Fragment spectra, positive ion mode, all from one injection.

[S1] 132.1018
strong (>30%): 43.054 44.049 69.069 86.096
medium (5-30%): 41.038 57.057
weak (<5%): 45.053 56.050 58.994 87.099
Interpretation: Tentatively Isoleucine, CCC(C)C(N)C(=O)O or a related isomer (C6H13NO2, [M+H]+). Likely class: Carboxylic acids and derivatives. RT 128 s.
Structure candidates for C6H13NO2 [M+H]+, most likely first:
- Isoleucine, CCC(C)C(N)C(=O)O: 66%
- Leucine, CC(C)CC(N)C(=O)O: 16%
- not listed: 18%
Fragment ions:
- m/z 41.038 C3H5+ (C3H9NO2 lost)
- m/z 43.054 C3H7+ (C3H7NO2 lost)
- m/z 44.049 C2H6N+ (C4H8O2 lost)
- m/z 69.069 C5H9+ (CH5NO2 lost)
- m/z 86.096 C5H12N+ (CH2O2 lost)

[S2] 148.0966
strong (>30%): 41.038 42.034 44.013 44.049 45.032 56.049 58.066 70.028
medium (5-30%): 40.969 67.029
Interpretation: Ion formula C6H14NO3+; adduct and structure open. A better scan would help confirm this. RT 127 s.
Fragment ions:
- m/z 41.038 C3H5+
- m/z 42.034 C2H4N+
- m/z 44.013 CH2NO+
- m/z 44.049 C2H6N+
- m/z 56.049 C3H6N+ (C3H8O3 lost)

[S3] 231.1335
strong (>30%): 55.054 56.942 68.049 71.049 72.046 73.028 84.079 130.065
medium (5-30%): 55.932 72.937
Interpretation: Ion formula probably C10H19N2O4+. RT 134 s.
Fragment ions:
- m/z 55.054 C4H7+
- m/z 68.049 C4H6N+
- m/z 71.049 C4H7O+
- m/z 73.028 C3H5O2+
- m/z 130.065 C9H8N+

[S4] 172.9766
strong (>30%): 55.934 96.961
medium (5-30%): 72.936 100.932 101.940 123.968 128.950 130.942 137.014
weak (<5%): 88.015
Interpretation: Reads as inorganic or metal-containing ion. RT 134 s.

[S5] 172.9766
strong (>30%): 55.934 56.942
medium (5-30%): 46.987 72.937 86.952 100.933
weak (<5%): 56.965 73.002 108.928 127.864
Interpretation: Reads as inorganic or metal-containing ion. RT 116 s.

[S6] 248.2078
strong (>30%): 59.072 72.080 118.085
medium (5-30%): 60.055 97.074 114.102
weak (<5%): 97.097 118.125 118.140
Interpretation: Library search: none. Tentative formulas, best first: C10H26N5O2+ (83% of fragment height). If right, neutral C10H25N5O2, [M+H]+. If C10H26N5O2+: peaks explained: 118.085 C5H12NO2+, 114.102 C5H12N3+, 72.080 C4H10N+. RT 87 s.

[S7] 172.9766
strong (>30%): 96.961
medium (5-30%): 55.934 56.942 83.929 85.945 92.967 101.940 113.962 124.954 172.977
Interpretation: Reads as inorganic or metal-containing ion. RT 116 s.

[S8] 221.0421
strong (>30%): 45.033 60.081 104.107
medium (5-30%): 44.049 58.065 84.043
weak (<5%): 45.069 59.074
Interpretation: Ion formula C6H14KO6+; adduct and structure open. Another ion of the same compound would help confirm this. Some main peaks are unassigned, so the spectrum may be mixed. RT 92 s.

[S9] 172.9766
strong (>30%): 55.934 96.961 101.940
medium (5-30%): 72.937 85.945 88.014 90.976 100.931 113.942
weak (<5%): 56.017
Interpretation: Reads as inorganic or metal-containing ion. RT 119 s.

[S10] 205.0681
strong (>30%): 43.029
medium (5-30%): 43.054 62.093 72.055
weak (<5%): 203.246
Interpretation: Ion formula probably C6H14NaO6+. A better scan would help confirm this. Some main peaks are unassigned, so the spectrum may be mixed. RT 91 s.

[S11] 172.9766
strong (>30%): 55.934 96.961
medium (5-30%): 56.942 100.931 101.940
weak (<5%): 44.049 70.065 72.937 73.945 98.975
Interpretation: Reads as inorganic or metal-containing ion. RT 130 s.

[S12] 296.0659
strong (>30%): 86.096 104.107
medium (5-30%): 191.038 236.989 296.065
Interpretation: [M+K]+ of C8H20NO6P, probably Glycero-3-phosphocholine, C[N+](C)(C)CCOP(=O)([O-])OCC(O)CO. Likely class: Glycerophospholipids. RT 90 s.
Structure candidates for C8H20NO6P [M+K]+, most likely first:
- Glycero-3-phosphocholine, C[N+](C)(C)CCOP(=O)([O-])OCC(O)CO: 87%
- not listed: 13%
Fragment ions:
- m/z 86.096 C5H12N+
- m/z 104.107 C5H14NO+ choline
- m/z 296.065 precursor

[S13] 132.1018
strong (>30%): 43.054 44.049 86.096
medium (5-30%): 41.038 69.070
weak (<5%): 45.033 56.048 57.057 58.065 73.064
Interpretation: Tentatively Isoleucine, CCC(C)C(N)C(=O)O or a related isomer (C6H13NO2, [M+H]+). Likely class: Carboxylic acids and derivatives. RT 123 s.
Structure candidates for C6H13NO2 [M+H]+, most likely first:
- Isoleucine, CCC(C)C(N)C(=O)O: 66%
- Leucine, CC(C)CC(N)C(=O)O: 16%
- not listed: 18%
Fragment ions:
- m/z 41.038 C3H5+ (C3H9NO2 lost)
- m/z 43.054 C3H7+ (C3H7NO2 lost)
- m/z 44.049 C2H6N+ (C4H8O2 lost)
- m/z 69.070 C5H9+ (CH5NO2 lost)
- m/z 86.096 C5H12N+ (CH2O2 lost)

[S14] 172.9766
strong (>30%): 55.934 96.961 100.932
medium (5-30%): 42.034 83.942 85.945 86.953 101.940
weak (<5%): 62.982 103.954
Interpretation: Reads as inorganic or metal-containing ion. RT 146 s.

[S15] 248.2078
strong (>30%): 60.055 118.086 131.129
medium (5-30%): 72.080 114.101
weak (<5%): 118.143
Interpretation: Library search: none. Tentative formulas, best first: C10H26N5O2+ (83% of fragment height). If right, neutral C10H25N5O2, [M+H]+. If C10H26N5O2+: fragments: 131.129 C5H15N4+, 118.086 C5H12NO2+, 114.101 C5H12N3+, 72.080 C4H10N+. RT 87 s.

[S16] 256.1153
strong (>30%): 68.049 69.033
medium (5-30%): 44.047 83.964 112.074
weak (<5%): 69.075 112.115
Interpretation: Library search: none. No confident formula. Fragments with one fitting formula: 69.033 C4H5O+, 68.049 C4H6N+. RT 138 s.

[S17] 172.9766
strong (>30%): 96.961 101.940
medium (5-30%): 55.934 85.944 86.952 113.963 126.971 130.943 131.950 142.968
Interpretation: Reads as inorganic or metal-containing ion. RT 134 s.

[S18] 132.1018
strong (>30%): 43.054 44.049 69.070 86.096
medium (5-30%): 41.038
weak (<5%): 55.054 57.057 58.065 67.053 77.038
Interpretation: Tentatively Isoleucine, CCC(C)C(N)C(=O)O or a related isomer (C6H13NO2, [M+H]+). Likely class: Carboxylic acids and derivatives. RT 126 s.
Structure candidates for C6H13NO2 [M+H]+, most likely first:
- Isoleucine, CCC(C)C(N)C(=O)O: 66%
- Leucine, CC(C)CC(N)C(=O)O: 16%
- not listed: 18%
Fragment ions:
- m/z 41.038 C3H5+ (C3H9NO2 lost)
- m/z 43.054 C3H7+ (C3H7NO2 lost)
- m/z 44.049 C2H6N+ (C4H8O2 lost)
- m/z 55.054 C4H7+ (C2H7NO2 lost)
- m/z 69.070 C5H9+ (CH5NO2 lost)
- m/z 86.096 C5H12N+ (CH2O2 lost)

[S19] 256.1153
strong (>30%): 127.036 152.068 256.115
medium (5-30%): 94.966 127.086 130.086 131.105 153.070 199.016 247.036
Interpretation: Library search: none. No confident formula. Fragments with one fitting formula: 130.086 C6H12NO2+, 127.086 C6H11N2O+. RT 138 s.

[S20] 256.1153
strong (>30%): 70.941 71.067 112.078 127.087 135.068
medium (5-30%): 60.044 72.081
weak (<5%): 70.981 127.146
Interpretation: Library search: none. No confident formula. Fragments with one fitting formula: 127.087 C6H11N2O+, 72.081 C4H10N+, 60.044 C2H6NO+. RT 141 s.

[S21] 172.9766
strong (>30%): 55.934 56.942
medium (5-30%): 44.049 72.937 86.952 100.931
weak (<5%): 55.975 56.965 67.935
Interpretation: Reads as inorganic or metal-containing ion. RT 134 s.

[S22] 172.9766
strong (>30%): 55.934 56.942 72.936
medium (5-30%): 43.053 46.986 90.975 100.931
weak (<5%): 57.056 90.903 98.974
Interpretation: Reads as inorganic or metal-containing ion. RT 131 s.

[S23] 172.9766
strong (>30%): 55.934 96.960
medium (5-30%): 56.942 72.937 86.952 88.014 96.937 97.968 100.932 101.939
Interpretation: Reads as inorganic or metal-containing ion. RT 116 s.

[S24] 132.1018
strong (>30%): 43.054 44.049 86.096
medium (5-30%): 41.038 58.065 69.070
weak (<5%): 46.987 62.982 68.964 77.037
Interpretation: Tentatively Isoleucine, CCC(C)C(N)C(=O)O or a related isomer (C6H13NO2, [M+H]+). Likely class: Carboxylic acids and derivatives. RT 129 s.
Structure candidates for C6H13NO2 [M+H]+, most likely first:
- Isoleucine, CCC(C)C(N)C(=O)O: 66%
- Leucine, CC(C)CC(N)C(=O)O: 16%
- not listed: 18%
Fragment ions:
- m/z 41.038 C3H5+ (C3H9NO2 lost)
- m/z 43.054 C3H7+ (C3H7NO2 lost)
- m/z 44.049 C2H6N+ (C4H8O2 lost)
- m/z 58.065 C3H8N+ (C3H6O2 lost)
- m/z 69.070 C5H9+ (CH5NO2 lost)
- m/z 86.096 C5H12N+ (CH2O2 lost)

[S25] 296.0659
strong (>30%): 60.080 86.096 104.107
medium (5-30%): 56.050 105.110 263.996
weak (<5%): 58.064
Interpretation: [M+K]+ of C8H20NO6P, probably Glycero-3-phosphocholine, C[N+](C)(C)CCOP(=O)([O-])OCC(O)CO. Likely class: Glycerophospholipids. RT 90 s.
Structure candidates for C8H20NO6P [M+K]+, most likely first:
- Glycero-3-phosphocholine, C[N+](C)(C)CCOP(=O)([O-])OCC(O)CO: 88%
- not listed: 12%
Fragment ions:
- m/z 56.050 C3H6N+
- m/z 60.080 C3H10N+ protonated trimethylamine
- m/z 86.096 C5H12N+
- m/z 104.107 C5H14NO+ choline

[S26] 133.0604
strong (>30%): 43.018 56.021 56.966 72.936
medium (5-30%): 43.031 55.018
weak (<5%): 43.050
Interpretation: Likely formula C4H8N2O3 ([M+H]+, ion C4H9N2O3+). Some main peaks are unassigned, so the spectrum may be mixed. RT 111 s.

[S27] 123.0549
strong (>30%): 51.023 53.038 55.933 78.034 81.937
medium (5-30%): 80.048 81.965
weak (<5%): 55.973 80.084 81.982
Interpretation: Best structure, with high confidence: Nicotinamide, NC(=O)c1cccnc1 (C6H6N2O, [M+H]+). Likely class: Pyridines and derivatives. A better scan would help confirm this. RT 131 s.
Structure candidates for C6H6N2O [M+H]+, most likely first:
- Nicotinamide, NC(=O)c1cccnc1: 92%
- not listed: 8%
Fragment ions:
- m/z 51.023 C4H3+ (C2H4N2O lost)
- m/z 53.038 C4H5+ (C2H2N2O lost)
- m/z 78.034 C5H4N+ (CH3NO lost)

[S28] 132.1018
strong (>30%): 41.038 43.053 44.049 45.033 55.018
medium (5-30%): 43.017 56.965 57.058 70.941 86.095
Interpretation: Tentatively Leucine, CC(C)CC(N)C(=O)O or a related isomer (C6H13NO2, [M+H]+). Likely class: Carboxylic acids and derivatives. RT 108 s.
Structure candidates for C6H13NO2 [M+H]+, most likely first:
- Leucine, CC(C)CC(N)C(=O)O: 68%
- Norleucine, CCCCC(N)C(=O)O: 3%
- not listed: 29%
Fragment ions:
- m/z 41.038 C3H5+ (C3H9NO2 lost)
- m/z 43.017 C2H3O+ (C4H11NO lost)
- m/z 43.053 C3H7+ (C3H7NO2 lost)
- m/z 44.049 C2H6N+ (C4H8O2 lost)
- m/z 45.033 C2H5O+ (C4H9NO lost)
- m/z 55.018 C3H3O+ (C3H11NO lost)

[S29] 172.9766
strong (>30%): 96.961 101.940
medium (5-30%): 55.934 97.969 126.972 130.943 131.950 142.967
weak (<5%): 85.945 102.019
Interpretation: Reads as inorganic or metal-containing ion. RT 119 s.

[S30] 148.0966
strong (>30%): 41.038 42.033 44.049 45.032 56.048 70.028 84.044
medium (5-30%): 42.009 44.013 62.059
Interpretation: Ion formula C6H14NO3+; adduct and structure open. A better scan would help confirm this. RT 107 s.
Fragment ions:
- m/z 41.038 C3H5+
- m/z 42.033 C2H4N+
- m/z 44.013 CH2NO+
- m/z 44.049 C2H6N+
- m/z 56.048 C3H6N+ (C3H8O3 lost)
- m/z 70.028 C3H4NO+ (C3H10O2 lost)
- m/z 84.044 C4H6NO+ (C2H8O2 lost)

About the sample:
Species: Aspergillus section Flavi
Acquired on: Agilent Quadrupole Time-of-Flight LC/MS
Material: agar culture plugs
Extract: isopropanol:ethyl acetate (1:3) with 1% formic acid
Time: 7 days
Medium: Czapek yeast agar (CYA)
Study: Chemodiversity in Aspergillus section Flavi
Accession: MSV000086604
